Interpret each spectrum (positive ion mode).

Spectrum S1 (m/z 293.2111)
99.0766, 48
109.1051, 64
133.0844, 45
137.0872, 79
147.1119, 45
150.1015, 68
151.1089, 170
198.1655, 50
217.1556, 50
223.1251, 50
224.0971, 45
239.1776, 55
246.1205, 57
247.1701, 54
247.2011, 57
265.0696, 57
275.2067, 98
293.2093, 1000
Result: The ion is C18H29O3+. This scan alone may not settle the call. Observed at 4.3 min.

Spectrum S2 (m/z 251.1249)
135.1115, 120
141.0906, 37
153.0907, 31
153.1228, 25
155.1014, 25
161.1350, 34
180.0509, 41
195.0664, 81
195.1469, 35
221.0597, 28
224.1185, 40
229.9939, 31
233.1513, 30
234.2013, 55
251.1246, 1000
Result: Ion formula probably C12H20NaO4+. This scan alone may not settle the call. Observed at 4.3 min.

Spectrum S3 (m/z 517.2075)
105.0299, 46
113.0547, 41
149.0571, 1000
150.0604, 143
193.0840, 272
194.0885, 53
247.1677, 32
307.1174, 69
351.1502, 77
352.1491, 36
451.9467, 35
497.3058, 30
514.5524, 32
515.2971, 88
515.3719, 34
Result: Ion formula probably C27H33O10+. Another ion of the same compound would help confirm this. Some main peaks are unassigned, so the spectrum may be mixed. Observed at 4.4 min.

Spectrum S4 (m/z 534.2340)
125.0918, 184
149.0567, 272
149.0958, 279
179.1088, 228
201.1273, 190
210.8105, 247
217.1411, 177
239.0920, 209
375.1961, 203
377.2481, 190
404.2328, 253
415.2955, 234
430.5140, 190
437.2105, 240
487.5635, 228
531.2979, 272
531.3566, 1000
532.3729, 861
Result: The ion is C27H36NO10+. This scan alone may not settle the call. Observed at 4.4 min.

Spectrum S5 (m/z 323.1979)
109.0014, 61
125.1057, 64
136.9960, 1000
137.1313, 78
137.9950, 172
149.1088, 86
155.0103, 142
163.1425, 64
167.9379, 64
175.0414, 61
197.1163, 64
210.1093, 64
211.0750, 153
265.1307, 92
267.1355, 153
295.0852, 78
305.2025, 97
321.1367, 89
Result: Ion formula probably C15H32O5P+. This scan alone may not settle the call. Some main peaks are unassigned, so the spectrum may be mixed. Observed at 4.4 min.

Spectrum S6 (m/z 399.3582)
209.2165, 31
296.2945, 1000 "C19H38NO+"
297.3000, 142
368.1994, 33
397.2869, 40
399.3587, 169 "C23H47N2O3+ (precursor)"
Result: Ion formula probably C23H47N2O3+. Confidence 0.68. Observed at 4.4 min.
Candidates for C23H46N2O3 [M+H]+, with the chance of each: pendecamaine, CCCCCCCCCCCCCCCC(=O)NCCC[N+](C)(C)CC(=O)[O-]: 0.46; other: 0.54

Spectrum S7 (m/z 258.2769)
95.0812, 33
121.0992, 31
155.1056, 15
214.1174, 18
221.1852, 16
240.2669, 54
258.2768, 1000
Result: Ion formula probably C16H36NO+. This scan alone may not settle the call. Observed at 4.5 min.

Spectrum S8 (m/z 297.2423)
83.0796, 63
93.0651, 53
95.0810, 89
109.0957, 65
123.1133, 60
135.1136, 77
153.1248, 500
169.1565, 73 "C11H21O+"
181.1556, 58
183.1359, 504 "C11H19O2+"
184.1408, 74
233.2251, 129 "C17H29+ (loss of CH2O2 + H2O)"
243.2109, 80 "C18H27+ (loss of 3 H2O)"
251.2358, 354 "C17H31O+ (loss of CH2O2)"
252.2405, 82
261.2210, 129 "C18H29O+ (loss of 2 H2O)"
279.2319, 1000 "C18H31O2+ (loss of H2O)"
280.2339, 139
Result: C18H33O3+; most likely C18H32O3 as [M+H]+. No structure assigned. Confidence 0.86. Observed at 4.7 min.

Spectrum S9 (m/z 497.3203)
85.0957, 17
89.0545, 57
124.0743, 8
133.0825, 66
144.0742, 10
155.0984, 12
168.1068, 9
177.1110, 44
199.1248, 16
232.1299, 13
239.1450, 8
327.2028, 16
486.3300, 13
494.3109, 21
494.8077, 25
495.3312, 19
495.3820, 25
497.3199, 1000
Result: No annotation. Observed at 4.8 min.

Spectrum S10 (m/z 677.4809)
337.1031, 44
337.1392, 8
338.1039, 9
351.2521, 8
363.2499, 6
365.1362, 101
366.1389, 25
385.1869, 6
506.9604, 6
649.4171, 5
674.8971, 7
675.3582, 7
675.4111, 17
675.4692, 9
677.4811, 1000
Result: Ion formula probably C34H70NaO11+. Another ion of the same compound would help confirm this. Observed at 5.0 min.

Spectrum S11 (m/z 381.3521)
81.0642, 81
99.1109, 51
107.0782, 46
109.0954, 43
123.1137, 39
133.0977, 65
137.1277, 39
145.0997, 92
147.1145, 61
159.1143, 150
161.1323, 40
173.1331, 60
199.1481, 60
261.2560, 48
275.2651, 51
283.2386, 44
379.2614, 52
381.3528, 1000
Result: Ion formula probably C28H45+. This scan alone may not settle the call. Observed at 5.1 min.

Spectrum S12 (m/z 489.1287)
193.1065, 50
203.1179, 60
204.0867, 34
205.0976, 71
217.0976, 41
217.1326, 46
219.1104, 296
245.1282, 222
260.1517, 1000 "C13H18N5O+"
261.1548, 148
447.1193, 87 "C19H20ClN6O5+ (loss of C2H2O)"
448.0883, 304
449.0958, 94 "C18H18ClN6O6+ (loss of C3H4)"
450.0888, 77
451.0937, 35
469.3327, 82
487.3605, 464
489.1272, 372 "C21H22ClN6O6+ (precursor)"
Result: [M+H]+ of C21H21ClN6O6; best candidate, uncertain: C=CCN(CC=C)c1cc(NC(C)=O)c(N=Nc2c(Cl)cc([N+](=O)[O-])cc2[N+](=O)[O-])cc1OC. Likely class: Benzene and substituted derivatives. Confidence 0.69. Observed at 5.1 min.
Candidates for C21H21ClN6O6 [M+H]+, with the chance of each: C=CCN(CC=C)c1cc(NC(C)=O)c(N=Nc2c(Cl)cc([N+](=O)[O-])cc2[N+](=O)[O-])cc1OC: 0.69; other: 0.31

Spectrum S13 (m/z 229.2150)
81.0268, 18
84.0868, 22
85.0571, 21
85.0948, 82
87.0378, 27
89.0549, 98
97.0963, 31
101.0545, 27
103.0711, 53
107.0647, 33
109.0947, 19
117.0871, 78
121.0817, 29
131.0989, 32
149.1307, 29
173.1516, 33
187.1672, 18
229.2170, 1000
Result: The ion is C14H29O2+. This scan alone may not settle the call. Observed at 5.1 min.

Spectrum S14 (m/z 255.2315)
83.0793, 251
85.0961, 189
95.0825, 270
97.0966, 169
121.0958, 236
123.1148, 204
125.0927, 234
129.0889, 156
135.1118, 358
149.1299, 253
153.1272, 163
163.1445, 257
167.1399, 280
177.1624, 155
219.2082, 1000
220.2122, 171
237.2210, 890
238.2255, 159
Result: The ion is C16H31O2+. Some main peaks are unassigned, so the spectrum may be mixed. Observed at 5.2 min.

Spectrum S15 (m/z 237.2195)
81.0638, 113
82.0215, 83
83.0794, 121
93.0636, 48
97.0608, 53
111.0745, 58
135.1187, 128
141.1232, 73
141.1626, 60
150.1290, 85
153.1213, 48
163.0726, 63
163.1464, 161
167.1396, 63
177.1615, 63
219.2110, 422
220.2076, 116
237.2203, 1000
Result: The ion is C16H29O+. This scan alone may not settle the call. Observed at 5.2 min.

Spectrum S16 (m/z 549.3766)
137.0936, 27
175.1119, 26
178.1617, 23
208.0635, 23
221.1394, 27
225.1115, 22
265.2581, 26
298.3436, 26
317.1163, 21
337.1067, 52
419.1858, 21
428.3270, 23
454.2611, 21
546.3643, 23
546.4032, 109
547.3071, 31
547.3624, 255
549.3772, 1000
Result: Ion formula probably C32H53O7+. This scan alone may not settle the call. Observed at 5.2 min.

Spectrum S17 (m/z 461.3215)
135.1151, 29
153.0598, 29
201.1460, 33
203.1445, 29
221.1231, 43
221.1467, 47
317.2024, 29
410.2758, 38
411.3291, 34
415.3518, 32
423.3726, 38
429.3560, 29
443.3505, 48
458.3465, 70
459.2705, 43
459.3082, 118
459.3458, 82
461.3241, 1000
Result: Ion formula probably C28H45O5+. This scan alone may not settle the call. Observed at 5.3 min.

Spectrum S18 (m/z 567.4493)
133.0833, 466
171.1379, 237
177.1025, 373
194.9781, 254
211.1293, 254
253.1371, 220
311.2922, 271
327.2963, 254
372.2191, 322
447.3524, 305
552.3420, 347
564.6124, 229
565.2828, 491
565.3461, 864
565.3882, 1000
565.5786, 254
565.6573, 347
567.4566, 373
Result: The ion is C30H63O9+. This scan alone may not settle the call. Some main peaks are unassigned, so the spectrum may be mixed. Observed at 5.3 min.

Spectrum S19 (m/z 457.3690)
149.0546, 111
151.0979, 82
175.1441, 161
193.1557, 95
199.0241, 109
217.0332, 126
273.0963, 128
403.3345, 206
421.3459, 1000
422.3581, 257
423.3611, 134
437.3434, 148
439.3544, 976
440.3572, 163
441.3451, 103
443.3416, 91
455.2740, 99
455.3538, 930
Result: The ion is C30H49O3+. Observed at 5.3 min.

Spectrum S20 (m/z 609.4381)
155.0835, 87 "C12H11+"
185.1313, 122 "C14H17+"
191.0506, 149
240.1228, 89
267.1203, 165 "C14H19O5+"
309.2328, 87
317.2862, 92
365.1245, 100
384.3738, 95
393.3522, 323
402.3737, 89
411.3600, 1000 "C29H47O+"
412.3615, 306
429.3745, 122 "C29H49O2+"
430.3806, 152
606.3902, 138
606.4540, 89
607.4044, 282
Result: Ion formula probably C35H61O8+. Confidence 0.53. Observed at 5.4 min.
Candidates for C35H60O8 [M+H]+, with the chance of each: C=C(C)C(CC)CCC(C)C1CCC2C3CC(O)C4(O)CC(OC5OC(CO)C(O)C(O)C5O)CCC4(C)C3CCC12C: 0.07; CC(C)=CCCC(C)(OC1OC(CO)C(O)C(O)C1O)C1CCC2(C)C1C(O)CC1C3CCC(O)C(C)(C)C3CCC12C: 0.04; other: 0.89

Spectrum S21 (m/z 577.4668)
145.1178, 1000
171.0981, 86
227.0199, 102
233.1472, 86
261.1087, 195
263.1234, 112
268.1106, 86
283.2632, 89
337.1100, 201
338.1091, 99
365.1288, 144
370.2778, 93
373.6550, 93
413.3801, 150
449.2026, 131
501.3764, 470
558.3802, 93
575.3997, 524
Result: Ion formula probably C32H65O8+. Some main peaks are unassigned, so the spectrum may be mixed. Observed at 5.4 min.

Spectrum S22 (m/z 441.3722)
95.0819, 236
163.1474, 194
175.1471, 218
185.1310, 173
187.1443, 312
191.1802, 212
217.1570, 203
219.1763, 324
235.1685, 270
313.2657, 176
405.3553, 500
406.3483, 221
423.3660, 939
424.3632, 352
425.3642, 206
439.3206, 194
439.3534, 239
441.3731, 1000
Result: Ion formula probably C30H49O2+. Observed at 5.5 min.

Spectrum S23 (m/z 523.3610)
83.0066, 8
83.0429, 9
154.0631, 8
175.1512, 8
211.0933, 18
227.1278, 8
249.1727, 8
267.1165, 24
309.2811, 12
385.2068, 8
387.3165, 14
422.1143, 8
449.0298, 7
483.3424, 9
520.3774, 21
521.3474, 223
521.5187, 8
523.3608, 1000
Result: Ion formula probably C28H52NaO7+. This scan alone may not settle the call. Observed at 5.5 min.

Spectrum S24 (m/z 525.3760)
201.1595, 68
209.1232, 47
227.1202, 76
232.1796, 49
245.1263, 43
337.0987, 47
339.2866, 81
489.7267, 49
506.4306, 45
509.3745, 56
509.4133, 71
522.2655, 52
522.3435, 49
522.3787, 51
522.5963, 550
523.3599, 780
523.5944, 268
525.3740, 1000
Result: Ion formula probably C28H54NaO7+. This scan alone may not settle the call. Observed at 5.5 min.

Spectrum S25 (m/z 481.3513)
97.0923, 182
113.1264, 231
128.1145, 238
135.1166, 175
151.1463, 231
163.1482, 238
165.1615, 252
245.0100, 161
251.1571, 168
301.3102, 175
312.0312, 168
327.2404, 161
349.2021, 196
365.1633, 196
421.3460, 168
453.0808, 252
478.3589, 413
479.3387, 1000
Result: By mass alone: 163.1482 C12H19+, 135.1166 C10H15+. Observed at 5.5 min.

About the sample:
Organism or sample type: Homo sapiens
MS platform: maXis
Clinical group: healthy
Material: skin
Title: DrugMetabolism
